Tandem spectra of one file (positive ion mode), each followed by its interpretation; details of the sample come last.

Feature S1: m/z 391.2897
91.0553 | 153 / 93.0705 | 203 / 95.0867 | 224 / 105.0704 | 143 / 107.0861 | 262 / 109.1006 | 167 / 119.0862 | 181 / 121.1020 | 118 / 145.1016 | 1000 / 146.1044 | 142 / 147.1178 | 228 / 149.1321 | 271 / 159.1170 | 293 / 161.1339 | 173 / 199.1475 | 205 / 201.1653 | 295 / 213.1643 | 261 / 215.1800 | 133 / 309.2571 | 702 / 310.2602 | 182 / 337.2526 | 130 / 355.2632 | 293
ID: Tentatively 12-Ketolithocholic acid, CC(CCC(=O)O)C1CCC2C3CCC4CC(O)CCC4(C)C3CC(=O)C12C (C24H38O4, [M+H]+). Class: Steroids and steroid derivatives. It comes off at 357 s.
Peaks: 91.0553: C7H7+; 93.0705: C7H9+; 95.0867: C7H11+; 105.0704: C8H9+; 107.0861: C8H11+; 109.1006: C8H13+; 119.0862: C9H11+; 121.1020: C9H13+; 145.1016: C11H13+; 147.1178: C11H15+; 149.1321: C11H17+; 159.1170: C12H15+; 161.1339: C12H17+; 199.1475: C15H19+ loss of C9H20O4; 201.1653: C15H21+ loss of C9H18O4; 213.1643: C16H21+ loss of C8H18O4; 215.1800: C16H23+ loss of C8H16O4; 309.2571: C23H33+ loss of CH6O4; 337.2526: C24H33O+ loss of 3 H2O; 355.2632: C24H35O2+ loss of 2 H2O
Candidates for C24H38O4 [M+H]+, with the chance of each: 12-Ketolithocholic acid, CC(CCC(=O)O)C1CCC2C3CCC4CC(O)CCC4(C)C3CC(=O)C12C (55%); CC(CC(O)C(=O)O)C1CCC2C3CCC4CCCCC4(C)C3CC(=O)C12C (5%); 7beta-Hydroxy-12-oxo-5beta-cholan-24-oic Acid, CC(CCC(=O)O)C1CCC2C3C(O)CC4CCCCC4(C)C3CC(=O)C12C (4%); not listed (36%)

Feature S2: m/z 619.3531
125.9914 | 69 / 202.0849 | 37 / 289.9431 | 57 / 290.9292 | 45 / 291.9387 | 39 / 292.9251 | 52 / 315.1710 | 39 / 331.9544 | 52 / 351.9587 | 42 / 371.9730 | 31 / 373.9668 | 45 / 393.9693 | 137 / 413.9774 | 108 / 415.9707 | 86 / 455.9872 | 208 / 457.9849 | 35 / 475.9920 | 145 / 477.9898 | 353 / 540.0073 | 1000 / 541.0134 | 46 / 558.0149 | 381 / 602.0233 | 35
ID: Ion formula probably C33H48N4NaO6+. This scan alone may not settle the call. Much of the strong signal is not assigned to this ion. It comes off at 342 s.

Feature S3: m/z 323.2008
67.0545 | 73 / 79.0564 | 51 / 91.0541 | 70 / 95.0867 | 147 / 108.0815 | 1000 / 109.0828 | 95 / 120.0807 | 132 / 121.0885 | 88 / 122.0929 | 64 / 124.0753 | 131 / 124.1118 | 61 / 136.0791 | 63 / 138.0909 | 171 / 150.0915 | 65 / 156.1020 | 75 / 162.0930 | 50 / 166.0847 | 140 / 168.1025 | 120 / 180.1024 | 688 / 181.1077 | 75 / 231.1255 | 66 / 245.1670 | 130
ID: Ion formula probably C17H27N2O4+. It comes off at 239 s.
Peaks: 67.0545: C5H7+; 91.0541: C7H7+; 95.0867: C7H11+; 108.0815: C7H10N+; 120.0807: C8H10N+; 124.0753: C7H10NO+ loss of C10H17NO3; 124.1118: C8H14N+ loss of C9H13NO4; 138.0909: C8H12NO+ loss of C9H15NO3; 150.0915: C9H12NO+ loss of C8H15NO3; 156.1020: C8H14NO2+ loss of C9H13NO2; 162.0930: C10H12NO+ loss of C7H15NO3; 166.0847: C9H12NO2+ loss of C8H15NO2; 168.1025: C9H14NO2+ loss of C8H13NO2; 180.1024: C10H14NO2+ loss of C7H13NO2; 245.1670: C15H21N2O+ loss of C2H6O3

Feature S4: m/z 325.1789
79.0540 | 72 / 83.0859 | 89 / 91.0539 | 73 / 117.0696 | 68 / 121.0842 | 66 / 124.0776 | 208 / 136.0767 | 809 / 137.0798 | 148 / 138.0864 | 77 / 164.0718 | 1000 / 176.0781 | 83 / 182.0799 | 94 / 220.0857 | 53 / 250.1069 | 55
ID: Ion formula probably C16H25N2O5+. The call may need more than this one scan. It comes off at 212 s.
Peaks: 79.0540: C6H7+; 83.0859: C6H11+; 91.0539: C7H7+; 117.0696: C9H9+; 121.0842: C5H13O3+; 136.0767: C8H10NO+ loss of C8H15NO4; 164.0718: C9H10NO2+ loss of C7H15NO3; 182.0799: C9H12NO3+ loss of C7H13NO2; 250.1069: C13H16NO4+ loss of C3H9NO

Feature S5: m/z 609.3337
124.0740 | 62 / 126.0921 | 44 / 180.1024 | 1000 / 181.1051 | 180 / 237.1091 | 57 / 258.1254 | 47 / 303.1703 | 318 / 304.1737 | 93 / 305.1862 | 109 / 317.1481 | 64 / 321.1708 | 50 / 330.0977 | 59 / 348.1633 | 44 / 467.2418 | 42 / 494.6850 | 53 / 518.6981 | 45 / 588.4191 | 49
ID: Ion C33H45N4O7+, likely [M+H]+ of C33H44N4O7; structure open. Class: Tetrapyrroles and derivatives. It comes off at 284 s.
Peaks: 126.0921: C7H12NO+; 180.1024: C10H14NO2+; 237.1091: C8H17N2O6+; 303.1703: C17H23N2O3+; 330.0977: C17H16NO6+; 467.2418: C28H35O6+ loss of C5H10N4O
Candidates for C33H44N4O7 [M+H]+, with the chance of each: CCC1=C(C)C(Cc2[nH]c(Cc3[nH]c(CC4NC(=O)C(C)=C4CCO)c(C)c3CCC(=O)O)c(CCC(=O)O)c2C)NC1=O (30%); CC=C1C(=O)NC(Cc2[nH]c(Cc3[nH]c(=CC4NC(=O)C(C)C4CC)c(=CO)c3CCC(=O)O)c(CCC(=O)O)c2C)C1C (4%); CCC1C(=O)NC(Cc2[nH]c(Cc3[nH]c(C=C4NC(=O)C(C)C4CC)c(C)c3CCC(=O)O)c(CCC(=O)O)c2C)C1=CO (4%); not listed (62%)

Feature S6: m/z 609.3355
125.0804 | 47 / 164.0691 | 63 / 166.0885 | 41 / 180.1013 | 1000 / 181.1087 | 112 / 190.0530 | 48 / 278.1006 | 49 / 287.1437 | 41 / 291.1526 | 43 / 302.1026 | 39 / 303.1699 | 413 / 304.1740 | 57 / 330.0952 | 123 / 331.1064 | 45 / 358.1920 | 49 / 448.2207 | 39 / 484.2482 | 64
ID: Ion C33H45N4O7+, likely [M+H]+ of C33H44N4O7; structure open. Class: Tetrapyrroles and derivatives. This scan alone may not settle the call. It comes off at 282 s.
Peaks: 125.0804: C5H9N4+; 180.1013: C10H14NO2+; 287.1437: C21H19O+; 291.1526: C12H23N2O6+; 303.1699: C17H23N2O3+; 330.0952: C17H16NO6+; 358.1920: C23H24N3O+
Candidates for C33H44N4O7 [M+H]+, with the chance of each: CCC1=C(C)C(Cc2[nH]c(Cc3[nH]c(CC4NC(=O)C(C)=C4CCO)c(C)c3CCC(=O)O)c(CCC(=O)O)c2C)NC1=O (22%); CC=C1C(=O)NC(Cc2[nH]c(Cc3[nH]c(=CC4NC(=O)C(C)C4CC)c(=CO)c3CCC(=O)O)c(CCC(=O)O)c2C)C1C (3%); CCC1C(=O)NC(Cc2[nH]c(Cc3[nH]c(C=C4NC(=O)C(C)C4CC)c(C)c3CCC(=O)O)c(CCC(=O)O)c2C)C1=CO (3%); not listed (72%)

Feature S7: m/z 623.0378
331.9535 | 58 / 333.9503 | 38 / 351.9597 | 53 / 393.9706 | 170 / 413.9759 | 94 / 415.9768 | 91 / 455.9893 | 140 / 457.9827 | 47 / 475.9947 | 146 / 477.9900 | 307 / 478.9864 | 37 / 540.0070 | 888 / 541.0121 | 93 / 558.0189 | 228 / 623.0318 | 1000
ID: Likely inorganic or metal-containing ion. This scan alone may not settle the call. It comes off at 1 s.

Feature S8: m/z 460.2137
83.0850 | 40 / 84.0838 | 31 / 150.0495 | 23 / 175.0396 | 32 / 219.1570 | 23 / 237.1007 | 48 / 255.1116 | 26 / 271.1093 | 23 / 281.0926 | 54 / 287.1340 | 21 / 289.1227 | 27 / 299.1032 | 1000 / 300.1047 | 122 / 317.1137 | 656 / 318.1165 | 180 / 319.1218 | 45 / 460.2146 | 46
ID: Ion formula probably C23H30N3O7+. It comes off at 226 s.
Peaks: 83.0850: C6H11+; 237.1007: C15H13N2O+

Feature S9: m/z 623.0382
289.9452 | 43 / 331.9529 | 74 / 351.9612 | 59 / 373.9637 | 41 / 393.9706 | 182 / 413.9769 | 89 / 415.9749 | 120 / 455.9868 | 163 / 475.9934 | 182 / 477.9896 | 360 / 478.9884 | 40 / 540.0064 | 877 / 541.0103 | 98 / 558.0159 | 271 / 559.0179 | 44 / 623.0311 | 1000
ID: Likely inorganic or metal-containing ion. This scan alone may not settle the call. It comes off at 2 s.

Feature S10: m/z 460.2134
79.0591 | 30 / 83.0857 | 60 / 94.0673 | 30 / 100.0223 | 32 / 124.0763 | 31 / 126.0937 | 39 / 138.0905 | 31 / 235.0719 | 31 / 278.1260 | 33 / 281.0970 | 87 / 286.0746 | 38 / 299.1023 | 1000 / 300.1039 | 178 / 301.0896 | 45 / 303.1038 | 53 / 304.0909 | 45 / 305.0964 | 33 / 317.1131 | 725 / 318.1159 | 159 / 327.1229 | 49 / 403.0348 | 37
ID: Ion formula probably C23H30N3O7+. It comes off at 221 s.
Peaks: 83.0857: C6H11+; 281.0970: C21H13O+ loss of C2H17N3O6; 299.1023: C16H15N2O4+ loss of C7H15NO3; 303.1038: C20H15O3+ loss of C3H15N3O4; 304.0909: C14H14N3O5+ loss of C9H16O2; 317.1131: C16H17N2O5+ loss of C7H13NO2; 327.1229: C19H19O5+ loss of C4H11N3O2

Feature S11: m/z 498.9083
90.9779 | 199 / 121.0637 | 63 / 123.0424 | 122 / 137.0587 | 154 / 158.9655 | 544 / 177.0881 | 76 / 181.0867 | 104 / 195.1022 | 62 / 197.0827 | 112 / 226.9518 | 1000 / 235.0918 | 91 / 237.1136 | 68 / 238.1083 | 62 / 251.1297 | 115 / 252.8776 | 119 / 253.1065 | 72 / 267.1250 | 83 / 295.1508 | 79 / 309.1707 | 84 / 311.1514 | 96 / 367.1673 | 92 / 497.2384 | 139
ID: Likely salt cluster ion: C7H7O14Na8+. It comes off at 628 s.

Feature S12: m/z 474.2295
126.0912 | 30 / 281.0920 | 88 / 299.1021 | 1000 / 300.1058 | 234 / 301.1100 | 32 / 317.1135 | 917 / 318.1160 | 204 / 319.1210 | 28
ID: Ion formula probably C24H32N3O7+. It comes off at 229 s.
Peaks: 281.0920: C16H13N2O3+ loss of C8H19NO4; 299.1021: C16H15N2O4+ loss of C8H17NO3

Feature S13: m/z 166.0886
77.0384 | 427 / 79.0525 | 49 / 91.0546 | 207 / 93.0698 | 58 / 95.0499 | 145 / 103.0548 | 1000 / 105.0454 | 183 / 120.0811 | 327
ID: Tentatively Phenylalanine, NC(Cc1ccccc1)C(=O)O (C9H11NO2, [M+H]+). It comes off at 58 s.
Peaks: 77.0384: C6H5+ loss of C3H7NO2; 79.0525: C6H7+ loss of C3H5NO2; 91.0546: C7H7+ loss of C2H5NO2; 93.0698: C7H9+ loss of C2H3NO2; 95.0499: C6H7O+ loss of C3H5NO; 103.0548: C8H7+ loss of CH5NO2; 120.0811: C8H10N+ loss of CH2O2
Candidates for C9H11NO2 [M+H]+, with the chance of each: Phenylalanine, NC(Cc1ccccc1)C(=O)O (65%); not listed (35%)

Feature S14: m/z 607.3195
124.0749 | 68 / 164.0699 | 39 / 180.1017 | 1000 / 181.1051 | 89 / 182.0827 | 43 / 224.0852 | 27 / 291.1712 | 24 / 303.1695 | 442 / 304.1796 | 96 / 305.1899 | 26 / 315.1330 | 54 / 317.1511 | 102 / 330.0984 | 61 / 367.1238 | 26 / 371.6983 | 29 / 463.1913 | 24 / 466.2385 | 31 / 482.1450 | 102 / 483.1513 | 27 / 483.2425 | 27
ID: Ion C33H43N4O7+, likely [M+H]+ of C33H42N4O7; structure open. Class: Tetrapyrroles and derivatives. It comes off at 278 s.
Peaks: 124.0749: C7H10NO+; 180.1017: C10H14NO2+; 182.0827: C9H12NO3+; 304.1796: C20H22N3+

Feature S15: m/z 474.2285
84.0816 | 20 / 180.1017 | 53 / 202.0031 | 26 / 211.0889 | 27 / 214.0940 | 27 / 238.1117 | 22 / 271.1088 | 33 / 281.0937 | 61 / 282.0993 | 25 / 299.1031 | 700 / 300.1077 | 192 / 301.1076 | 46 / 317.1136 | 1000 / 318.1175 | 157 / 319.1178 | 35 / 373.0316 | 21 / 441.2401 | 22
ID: Ion formula probably C24H32N3O7+. It comes off at 228 s.
Peaks: 180.1017: C10H14NO2+

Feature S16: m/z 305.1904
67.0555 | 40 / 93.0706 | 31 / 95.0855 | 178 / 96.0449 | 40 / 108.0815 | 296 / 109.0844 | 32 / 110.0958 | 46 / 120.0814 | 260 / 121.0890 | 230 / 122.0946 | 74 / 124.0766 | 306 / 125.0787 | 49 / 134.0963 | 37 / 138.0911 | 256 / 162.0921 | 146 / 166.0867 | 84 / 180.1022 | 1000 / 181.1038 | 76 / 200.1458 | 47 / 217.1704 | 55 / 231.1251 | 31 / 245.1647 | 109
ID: Ion formula probably C17H25N2O3+. It comes off at 242 s.
Peaks: 67.0555: C5H7+; 95.0855: C7H11+; 96.0449: C5H6NO+; 108.0815: C7H10N+ loss of C10H15NO3; 110.0958: C7H12N+ loss of C10H13NO3; 120.0814: C8H10N+ loss of C9H15NO3; 124.0766: C7H10NO+ loss of C10H15NO2; 138.0911: C8H12NO+ loss of C9H13NO2; 162.0921: C10H12NO+ loss of C7H13NO2; 166.0867: C9H12NO2+ loss of C8H13NO; 180.1022: C10H14NO2+ loss of C7H11NO; 217.1704: C14H21N2+ loss of C3H4O3; 245.1647: C15H21N2O+ loss of C2H4O2

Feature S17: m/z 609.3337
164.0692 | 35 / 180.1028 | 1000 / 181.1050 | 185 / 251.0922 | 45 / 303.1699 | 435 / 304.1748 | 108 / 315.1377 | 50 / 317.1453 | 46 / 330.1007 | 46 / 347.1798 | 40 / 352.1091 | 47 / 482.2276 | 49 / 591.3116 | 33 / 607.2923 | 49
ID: Ion C33H45N4O7+, likely [M+H]+ of C33H44N4O7; structure open. Class: Tetrapyrroles and derivatives. This scan alone may not settle the call. It comes off at 283 s.
Peaks: 180.1028: C10H14NO2+; 303.1699: C17H23N2O3+; 315.1377: C22H19O2+; 317.1453: C12H21N4O6+; 347.1798: C15H27N2O7+
Candidates for C33H44N4O7 [M+H]+, with the chance of each: CCC1=C(C)C(Cc2[nH]c(Cc3[nH]c(CC4NC(=O)C(C)=C4CCO)c(C)c3CCC(=O)O)c(CCC(=O)O)c2C)NC1=O (22%); CC=C1C(=O)NC(Cc2[nH]c(Cc3[nH]c(=CC4NC(=O)C(C)C4CC)c(=CO)c3CCC(=O)O)c(CCC(=O)O)c2C)C1C (3%); CCC1C(=O)NC(Cc2[nH]c(Cc3[nH]c(C=C4NC(=O)C(C)C4CC)c(C)c3CCC(=O)O)c(CCC(=O)O)c2C)C1=CO (3%); not listed (72%)

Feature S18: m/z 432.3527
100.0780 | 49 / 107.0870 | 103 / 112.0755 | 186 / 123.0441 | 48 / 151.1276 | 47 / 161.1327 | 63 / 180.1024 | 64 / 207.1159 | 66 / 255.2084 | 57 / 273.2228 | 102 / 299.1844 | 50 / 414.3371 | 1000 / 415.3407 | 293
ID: [M+H]+ of C27H45NO3; a weak lead is CC1CNC2C(C)C3C(CC4C5CCC6CC(O)CCC6(C)C5CCC43C)OC2(O)C1 or something close to it. Class: Steroids and steroid derivatives. It comes off at 286 s.
Peaks: 107.0870: C8H11+; 112.0755: C6H10NO+; 123.0441: C7H7O2+; 161.1327: C12H17+; 180.1024: C10H14NO2+; 207.1159: C16H15+; 255.2084: C19H27+ loss of C8H19NO3; 273.2228: C19H29O+ loss of C8H17NO2; 414.3371: C27H44NO2+ loss of H2O
Candidates for C27H45NO3 [M+H]+, with the chance of each: CC1CNC2C(C)C3C(CC4C5CCC6CC(O)CCC6(C)C5CCC43C)OC2(O)C1 (35%); CC1CNC2(CC1O)OC1CC3C4CCC5CC(O)CCC5(C)C4CCC3(C)C1C2C (6%); Peimine, CC1CCC2N(C1)CC1C3CC4C(CC(O)C5CC(O)CCC54C)C3CCC1C2(C)O (3%); not listed (56%)

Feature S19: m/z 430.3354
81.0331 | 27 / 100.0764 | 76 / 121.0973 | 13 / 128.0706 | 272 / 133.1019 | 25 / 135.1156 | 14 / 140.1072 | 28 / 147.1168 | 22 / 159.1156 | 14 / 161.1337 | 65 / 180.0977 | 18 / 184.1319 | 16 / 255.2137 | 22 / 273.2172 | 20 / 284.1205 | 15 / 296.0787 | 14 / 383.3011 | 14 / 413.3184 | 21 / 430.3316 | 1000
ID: Ion C27H44NO3+, likely [M+H]+ of C27H43NO3; structure open. It comes off at 269 s.
Peaks: 81.0331: C5H5O+; 100.0764: C5H10NO+; 128.0706: C6H10NO2+; 133.1019: C10H13+; 135.1156: C10H15+; 140.1072: C8H14NO+; 147.1168: C11H15+; 159.1156: C12H15+; 161.1337: C12H17+; 184.1319: C10H18NO2+; 430.3316: precursor

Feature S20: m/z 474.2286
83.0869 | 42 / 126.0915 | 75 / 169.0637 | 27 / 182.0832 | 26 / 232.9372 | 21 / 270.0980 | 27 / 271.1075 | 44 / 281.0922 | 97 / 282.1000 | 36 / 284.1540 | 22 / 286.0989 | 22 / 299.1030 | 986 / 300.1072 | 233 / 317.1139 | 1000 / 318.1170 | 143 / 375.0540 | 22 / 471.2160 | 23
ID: Ion formula probably C24H32N3O7+. It comes off at 227 s.
Peaks: 83.0869: C6H11+; 126.0915: C7H12NO+; 271.1075: C15H15N2O3+; 281.0922: C16H13N2O3+ loss of C8H19NO4

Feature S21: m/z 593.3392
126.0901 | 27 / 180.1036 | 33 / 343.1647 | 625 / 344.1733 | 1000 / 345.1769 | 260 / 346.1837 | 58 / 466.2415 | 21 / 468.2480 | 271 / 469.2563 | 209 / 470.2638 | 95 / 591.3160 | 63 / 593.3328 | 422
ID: Ion C33H45N4O6+, likely [M+H]+ of C33H44N4O6; structure open. Class: Tetrapyrroles and derivatives. It comes off at 263 s.
Peaks: 344.1733: C22H22N3O+; 469.2563: C28H37O6+ loss of C5H8N4; 593.3328: precursor
Candidates for C33H44N4O6 [M+H]+, with the chance of each: CCC1=C(C)C(=O)NC1CC1=NC(=Cc2[nH]c(CC3NC(=O)C(CC)C3C)c(C)c2CCC(=O)O)C(CCC(=O)O)=C1C (in silico) (12%); CCC=C(C)C(Cc1[nH]c(C=C2N=C(CC3NC(=O)C(C)=C3CC)C(C)=C2CCC(=O)O)c(CCC(=O)O)c1C)NC=O (4%); not listed (84%)

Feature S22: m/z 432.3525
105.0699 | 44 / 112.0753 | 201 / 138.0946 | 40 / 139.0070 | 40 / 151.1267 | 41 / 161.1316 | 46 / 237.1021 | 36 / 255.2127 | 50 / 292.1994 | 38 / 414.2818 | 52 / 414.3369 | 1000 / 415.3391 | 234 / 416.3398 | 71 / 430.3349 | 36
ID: [M+H]+ of C27H45NO3; a weak lead is CC1CNC2C(C)C3C(CC4C5CCC6CC(O)CCC6(C)C5CCC43C)OC2(O)C1 or something close to it. Class: Steroids and steroid derivatives. It comes off at 287 s.
Peaks: 105.0699: C8H9+; 112.0753: C6H10NO+; 161.1316: C12H17+; 255.2127: C19H27+ loss of C8H19NO3; 414.3369: C27H44NO2+ loss of H2O
Candidates for C27H45NO3 [M+H]+, with the chance of each: CC1CNC2C(C)C3C(CC4C5CCC6CC(O)CCC6(C)C5CCC43C)OC2(O)C1 (35%); CC1CNC2(CC1O)OC1CC3C4CCC5CC(O)CCC5(C)C4CCC3(C)C1C2C (6%); Peimine, CC1CCC2N(C1)CC1C3CC4C(CC(O)C5CC(O)CCC54C)C3CCC1C2(C)O (3%); not listed (56%)

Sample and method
Sample origin: Homo sapiens
MS platform: maXis
Study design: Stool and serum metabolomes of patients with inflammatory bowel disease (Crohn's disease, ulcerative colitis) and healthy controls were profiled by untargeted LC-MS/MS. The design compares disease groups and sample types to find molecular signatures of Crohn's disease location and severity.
This injection: material: feces; clinical group: ulcerative colitis
Title: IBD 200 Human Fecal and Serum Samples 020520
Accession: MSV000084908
